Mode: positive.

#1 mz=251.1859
57.0341  0.10 = C3H5O+ | 58.0657  0.03 | 59.0497  1.00 = C3H7O+ | 60.0531  0.05 | 73.0653  0.04 = C4H9O+ | 80.9482  0.05 | 108.0360  0.03 | 117.0912  0.12 = C6H13O2+ | 126.1281  0.04 | 191.1048  0.16 |
192.1085  0.03 | 211.1315  0.03
-> Tentatively Tetrapropylene glycol, CC(O)COC(C)COC(C)COC(C)CO (C12H26O5, [M+H]+). Likely class: Organooxygen compounds. Confidence 0.51. Elutes at 165 s.
Possible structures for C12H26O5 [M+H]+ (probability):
  Tetrapropylene glycol, CC(O)COC(C)COC(C)COC(C)CO 0.51
  CC(O)COC(C)COCC(C)OCC(C)O 0.05
  1-[2-[2-(2-hydroxypropoxy)propoxy]propoxy]propan-2-ol, CC(O)COCC(C)OCC(C)OCC(C)O 0.05
  CC(O)COCC(C)OC(C)COCC(C)O 0.05
  none of these 0.34

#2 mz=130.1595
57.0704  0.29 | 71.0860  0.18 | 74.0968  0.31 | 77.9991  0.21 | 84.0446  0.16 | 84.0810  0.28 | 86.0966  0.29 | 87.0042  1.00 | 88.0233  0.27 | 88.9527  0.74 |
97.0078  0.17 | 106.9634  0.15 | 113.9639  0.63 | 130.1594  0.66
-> Tentative composition C8H20N+. This scan alone may not settle the call. Much of the strong signal is not assigned to this ion. Elutes at 167 s.

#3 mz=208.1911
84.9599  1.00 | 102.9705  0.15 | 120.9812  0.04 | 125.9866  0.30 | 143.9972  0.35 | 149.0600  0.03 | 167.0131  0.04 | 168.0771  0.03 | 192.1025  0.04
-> Tentative composition C10H26NO3+. This spectrum alone may not be enough to confirm it. Much of the strong signal is not assigned to this ion. Elutes at 171 s.

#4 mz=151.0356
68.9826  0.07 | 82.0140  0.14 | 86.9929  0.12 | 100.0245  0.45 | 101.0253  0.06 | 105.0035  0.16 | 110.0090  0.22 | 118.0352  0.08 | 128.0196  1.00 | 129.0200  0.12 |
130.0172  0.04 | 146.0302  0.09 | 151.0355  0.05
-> Likely magnesium adduct ion: MgC5H7N2O2+. Confidence 0.79. Elutes at 173 s.

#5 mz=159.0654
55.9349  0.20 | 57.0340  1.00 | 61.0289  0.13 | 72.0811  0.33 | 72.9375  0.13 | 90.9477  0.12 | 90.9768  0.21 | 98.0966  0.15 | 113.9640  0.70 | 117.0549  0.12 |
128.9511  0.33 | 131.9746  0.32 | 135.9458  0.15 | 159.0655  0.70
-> Composition C7H11O4+; not identified further. This scan alone may not settle the call. Much of the strong signal is not assigned to this ion. Elutes at 174 s.

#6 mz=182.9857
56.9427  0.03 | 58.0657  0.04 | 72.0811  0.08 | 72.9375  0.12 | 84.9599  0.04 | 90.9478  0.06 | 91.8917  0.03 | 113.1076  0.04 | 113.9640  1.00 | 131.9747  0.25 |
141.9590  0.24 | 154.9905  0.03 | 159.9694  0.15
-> Likely inorganic or metal-containing ion. Confidence 0.80. Elutes at 174 s.

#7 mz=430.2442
59.0497  0.10 = C3H7O+ | 84.0811  0.09 = C5H10N+ | 89.0599  0.43 = C4H9O2+ | 90.9768  0.17 | 103.0754  0.07 = C5H11O2+ | 115.0393  0.12 = C5H7O3+ | 123.1171  0.29 = C9H15+ | 133.0863  0.19 = C6H13O3+ | 147.1018  0.08 = C7H15O3+ | 158.9643  0.12 |
159.0655  0.27 = C7H11O4+ | 216.1234  1.00 = C10H18NO4+ | 217.1267  0.13 | 430.2440  0.23 = C21H36NO8+ precursor
-> Tentatively COC(=O)CCC(=O)OCCN1C(C)(C)CC(OC(=O)CCC(=O)OC)CC1(C)C (C21H35NO8, [M+H]+). Confidence 0.66. Elutes at 175 s.
Possible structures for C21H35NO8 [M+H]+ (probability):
  COC(=O)CCC(=O)OCCN1C(C)(C)CC(OC(=O)CCC(=O)OC)CC1(C)C 0.66
  none of these 0.34

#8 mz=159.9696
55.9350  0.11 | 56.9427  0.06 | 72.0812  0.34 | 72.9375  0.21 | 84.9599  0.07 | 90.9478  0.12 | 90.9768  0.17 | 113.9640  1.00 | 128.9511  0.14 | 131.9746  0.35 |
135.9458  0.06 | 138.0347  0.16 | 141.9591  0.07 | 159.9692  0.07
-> Likely inorganic or metal-containing ion. Confidence 0.80. Elutes at 179 s.

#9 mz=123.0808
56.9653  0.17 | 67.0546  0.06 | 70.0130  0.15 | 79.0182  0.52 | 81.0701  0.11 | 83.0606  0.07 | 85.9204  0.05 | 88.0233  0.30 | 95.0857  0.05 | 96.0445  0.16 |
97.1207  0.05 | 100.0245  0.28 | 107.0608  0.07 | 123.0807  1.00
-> Likely formula C8H10O ([M+H]+, ion C8H11O+). Elutes at 180 s.

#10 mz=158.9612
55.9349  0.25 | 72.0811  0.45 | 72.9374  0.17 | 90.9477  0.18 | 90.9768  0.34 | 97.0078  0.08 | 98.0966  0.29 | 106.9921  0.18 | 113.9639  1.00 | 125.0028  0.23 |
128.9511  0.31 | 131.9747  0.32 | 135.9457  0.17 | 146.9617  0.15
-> Likely inorganic or metal-containing ion. Confidence 0.80. Elutes at 180 s.

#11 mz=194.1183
58.0657  0.20 = C3H8N+ | 89.0599  0.09 | 107.0858  0.05 = C8H11+ (C3H5NO2 lost) | 126.9725  0.04 | 130.0172  0.10 | 131.9515  0.04 | 135.0445  0.55 = C8H7O2+ (C3H9N lost) | 135.1172  0.50 = C10H15+ (CHNO2 lost) | 136.0480  0.06 | 136.1207  0.05 |
149.9618  0.04 | 172.9778  0.05 | 177.1642  0.05 | 194.1183  1.00 = C11H16NO2+ precursor
-> Tentative composition C11H16NO2+. Confidence 0.80. Elutes at 182 s.
Possible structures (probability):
  (3-carboxyphenyl)methyl-trimethylazanium, C[N+](C)(C)Cc1cccc(C(=O)O)c1 as [M]+ 0.30
  (4-carboxyphenyl)methyl-trimethylazanium, C[N+](C)(C)Cc1ccc(C(=O)O)cc1 as [M]+ 0.17
  1,3-Benzodioxolylbutanamine, CCC(N)Cc1ccc2c(c1)OCO2 as [M+H]+ 0.07
  none of these 0.46

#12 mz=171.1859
72.0448  0.05 | 72.0812  0.11 = C4H10N+ (C6H13N lost) | 86.0966  0.05 = C5H12N+ (C5H11N lost) | 88.9528  0.11 | 89.0711  0.06 | 100.1122  1.00 = C6H14N+ (C4H9N lost) | 101.1156  0.07 | 113.1076  0.09 = C6H13N2+ (C4H10 lost) | 128.1439  0.04 = C8H18N+ (C2H5N lost) | 142.1469  0.34 |
148.9775  0.03 | 171.1859  0.11 = C10H23N2+ precursor
-> Likely formula C10H22N2 ([M+H]+, ion C10H23N2+). Confidence 0.89. Elutes at 187 s.
Possible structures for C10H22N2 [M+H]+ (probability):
  N,N,N',N'-tetraethylethene-1,2-diamine, CCN(C=CN(CC)CC)CC 0.17
  none of these 0.83

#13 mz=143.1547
56.9654  0.05 | 70.0130  0.11 | 72.0812  0.20 = C4H10N+ (C4H9N lost) | 79.0182  0.43 | 84.9599  0.88 | 85.0762  0.08 = C4H9N2+ (C4H10 lost) | 88.0233  0.14 | 100.1123  0.72 = C6H14N+ (C2H5N lost) | 101.1156  0.05 | 102.9705  0.13 |
114.1155  1.00 | 115.1188  0.07 | 121.9665  0.08 | 143.1547  0.17 = C8H19N2+ precursor
-> Likely formula C8H18N2 ([M+H]+, ion C8H19N2+). Confidence 0.75. Elutes at 188 s.

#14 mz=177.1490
58.0657  0.11 | 59.0497  1.00 = C3H7O+ | 88.0217  0.03 | 91.0543  0.07 | 91.8896  0.03 | 91.8921  0.04 | 119.0495  0.20 | 128.9509  0.05 | 130.0656  0.04
-> Likely formula C9H20O3 ([M+H]+, ion C9H21O3+). Likely class: Organooxygen compounds. Confidence 0.82. Elutes at 188 s.
Possible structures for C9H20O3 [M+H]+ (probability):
  1-(1-propoxypropan-2-yloxy)propan-2-ol, CCCOCC(C)OCC(C)O 0.21
  none of these 0.79

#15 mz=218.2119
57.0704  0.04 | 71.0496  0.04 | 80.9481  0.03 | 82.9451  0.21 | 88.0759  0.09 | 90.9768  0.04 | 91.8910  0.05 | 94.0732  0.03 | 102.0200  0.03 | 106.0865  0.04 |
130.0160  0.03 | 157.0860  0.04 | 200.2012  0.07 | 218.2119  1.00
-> Composition C12H28NO2+; not identified further. This scan alone may not settle the call. Elutes at 189 s.

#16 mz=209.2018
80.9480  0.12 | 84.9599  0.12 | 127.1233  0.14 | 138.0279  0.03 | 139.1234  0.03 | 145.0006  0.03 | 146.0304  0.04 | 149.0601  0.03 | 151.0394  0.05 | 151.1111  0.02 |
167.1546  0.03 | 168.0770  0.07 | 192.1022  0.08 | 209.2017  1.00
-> Tentative composition C13H25N2+. Another ion of the same compound would help confirm this. Elutes at 189 s.

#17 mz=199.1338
57.0340  1.00 = C3H5O+ | 62.9822  0.11 | 71.0495  0.11 = C4H7O+ | 81.0702  0.08 = C6H9+ | 85.0650  0.08 = C5H9O+ | 93.0701  0.14 = C7H9+ | 121.1014  0.16 = C9H13+ (C2H6O3 lost) | 125.0029  0.08 | 128.9510  0.22 | 131.9749  0.15 |
139.1121  0.32 = C9H15O+ (C2H4O2 lost) | 146.9617  0.08 | 158.9615  0.11 | 170.1781  0.12
-> Tentative composition C11H19O3+. Confidence 0.85. Elutes at 190 s.

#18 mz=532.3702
59.0497  0.38 = C3H7O+ | 72.9884  0.06 | 87.0443  0.11 = C4H7O2+ | 89.0598  1.00 = C4H9O2+ | 101.0598  0.08 = C5H9O2+ | 103.0755  0.19 = C5H11O2+ | 133.0863  0.58 = C6H13O3+ | 147.1021  0.13 = C7H15O3+ | 151.1395  0.06 | 177.1123  0.07 = C8H17O4+ |
294.6781  0.07 | 454.2208  0.06 | 477.0226  0.06 | 523.0023  0.07
-> Likely formula C24H50O11 ([M+NH4]+, ion C24H54NO11+). Likely class: Organooxygen compounds. Confidence 0.87. Elutes at 191 s.
Possible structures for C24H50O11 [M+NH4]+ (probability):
  COCCOCCOCCOCCOCCOCCOCCOCCOCCOCCOC(C)C 0.17
  none of these 0.83

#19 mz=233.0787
55.0548  0.02 = C4H7+ | 58.9618  0.02 | 95.0857  0.05 = C7H11+ | 96.9220  0.04 | 97.0651  0.10 = C6H9O+ | 98.9191  0.02 | 99.0442  0.02 = C5H7O2+ | 101.0599  0.03 = C5H9O2+ | 122.0815  0.02 | 123.8448  0.02 |
164.9208  0.02 | 186.1855  0.06 | 233.0788  1.00 = C11H14NaO4+ precursor
-> Likely formula C11H14O4 ([M+Na]+, ion C11H14NaO4+). This scan alone may not settle the call. Confidence 0.85. Elutes at 193 s.

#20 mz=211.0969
80.9481  0.13 | 82.9452  0.04 | 95.0492  0.03 | 105.0338  0.58 = C7H5O+ benzoyl | 106.0370  0.03 | 126.1281  0.05 | 139.1234  0.03 | 141.1391  0.05 | 149.0601  1.00 = C9H9O2+ (*CCOC(=O)c1ccccc1) | 150.0636  0.09 |
167.1546  0.07
-> [M+H]+ of C11H14O4, probably 2-(2-Hydroxyethoxy)ethyl benzoate, O=C(OCCOCCO)c1ccccc1. Likely class: Benzene and substituted derivatives. This scan alone may not settle the call. Confidence 0.77. Elutes at 193 s.
Possible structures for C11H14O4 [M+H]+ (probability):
  2-(2-Hydroxyethoxy)ethyl benzoate, O=C(OCCOCCO)c1ccccc1 0.77
  none of these 0.23

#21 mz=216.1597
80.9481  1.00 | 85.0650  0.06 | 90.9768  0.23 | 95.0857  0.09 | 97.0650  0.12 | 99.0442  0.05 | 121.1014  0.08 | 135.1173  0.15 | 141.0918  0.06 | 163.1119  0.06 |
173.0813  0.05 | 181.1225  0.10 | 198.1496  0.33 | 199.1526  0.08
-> Composition C11H22NO3+; not identified further. Much of the strong signal is not assigned to this ion. Elutes at 195 s.

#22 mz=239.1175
60.0814  0.07 | 84.9598  0.09 | 109.0652  0.08 = C7H9O+ | 118.0656  0.06 = C8H8N+ | 123.0807  0.11 = C8H11O+ | 137.0602  0.06 | 146.0604  0.42 = C9H8NO+ (C6H7N lost) | 147.0685  0.25 = C9H9NO+• | 181.0501  0.10 | 198.0920  0.10 = C13H12NO+ (C2H3N lost) |
211.1236  0.06 = C14H15N2+ (CO lost) | 216.9513  0.06 | 234.9615  0.07 | 239.1182  1.00 = C15H15N2O+ precursor
-> Likely formula C15H14N2O ([M+H]+, ion C15H15N2O+). This scan alone may not settle the call. Confidence 0.82. Elutes at 196 s.
Possible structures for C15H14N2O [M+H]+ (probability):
  Semaxanib, Cc1cc(C)c(C=C2C(O)=Nc3ccccc32)[nH]1 0.11
  none of these 0.89

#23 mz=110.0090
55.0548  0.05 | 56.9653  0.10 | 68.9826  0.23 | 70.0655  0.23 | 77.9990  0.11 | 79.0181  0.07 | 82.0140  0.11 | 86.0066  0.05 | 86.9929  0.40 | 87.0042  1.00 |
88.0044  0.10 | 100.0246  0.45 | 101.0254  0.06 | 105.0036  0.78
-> Likely magnesium adduct ion: MgC3H4NO2+. Confidence 0.78. Elutes at 197 s.

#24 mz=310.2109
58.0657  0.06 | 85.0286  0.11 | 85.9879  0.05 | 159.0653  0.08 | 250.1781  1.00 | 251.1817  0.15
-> Low-mass fragments fit 85.0286 C4H5O2+, 58.0657 C3H8N+. Elutes at 199 s.

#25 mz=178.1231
57.9470  0.05 | 58.0656  0.14 = C3H8N+ | 59.0735  0.08 | 62.0231  0.05 | 64.9777  0.07 | 88.0218  0.07 | 100.9347  0.05 | 100.9524  0.05 | 101.9783  0.06 | 119.0495  0.46 = C8H7O+ (C3H9N lost) |
133.0664  0.06 | 149.1969  0.05 | 178.1230  1.00 = C11H16NO+ precursor
-> Likely formula C11H15NO ([M+H]+, ion C11H16NO+). This scan alone may not settle the call. Confidence 0.86. Elutes at 201 s.

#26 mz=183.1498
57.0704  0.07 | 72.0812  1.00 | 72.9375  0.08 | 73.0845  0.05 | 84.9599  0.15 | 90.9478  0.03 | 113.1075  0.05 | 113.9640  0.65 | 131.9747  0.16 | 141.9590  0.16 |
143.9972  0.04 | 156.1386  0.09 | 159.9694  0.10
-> Likely formula C10H18N2O ([M+H]+, ion C10H19N2O+). Much of the strong signal is not assigned to this ion. Elutes at 201 s.

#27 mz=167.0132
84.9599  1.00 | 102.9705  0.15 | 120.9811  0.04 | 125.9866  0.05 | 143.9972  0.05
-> Likely inorganic or metal-containing ion. Confidence 0.80. Elutes at 201 s.

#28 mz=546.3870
59.0496  0.54 = C3H7O+ | 82.0548  0.06 | 87.0440  0.12 = C4H7O2+ | 89.0598  1.00 = C4H9O2+ | 101.0598  0.14 = C5H9O2+ | 103.0755  0.34 = C5H11O2+ | 133.0863  0.30 = C6H13O3+ | 147.1019  0.32 = C7H15O3+ | 267.1278  0.07 | 320.2823  0.07 |
346.3341  0.06 | 397.7616  0.07 | 432.2851  0.06 | 487.5478  0.06
-> Tentative composition C25H56NO11+. Confidence 0.61. Elutes at 202 s.
Possible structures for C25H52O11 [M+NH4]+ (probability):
  CCCCOCCOCCOCCOCCOCCOCCOCCOCCOCCOCCOC 0.24
  none of these 0.76

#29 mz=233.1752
57.0340  1.00 = C3H5O+ | 59.0497  0.32 = C3H7O+ | 90.9450  0.06 | 91.8919  0.06 | 93.0368  0.06 | 96.9220  0.11 | 99.0806  0.06 = C6H11O+ | 101.0468  0.09 | 115.1167  0.07 | 135.0808  0.08 = C9H11O+ (C3H14O3 lost) |
152.1499  0.07 | 164.9209  0.08 | 171.1554  0.06 | 195.2245  0.07
-> Composition C12H25O4+; not identified further. This scan alone may not settle the call. Confidence 0.97. Elutes at 206 s.

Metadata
Sample origin: Homo sapiens
Instrument: Q Exactive
Material: serum
Study: U19 T1000 Serum Untargeted Metabolomics
MassIVE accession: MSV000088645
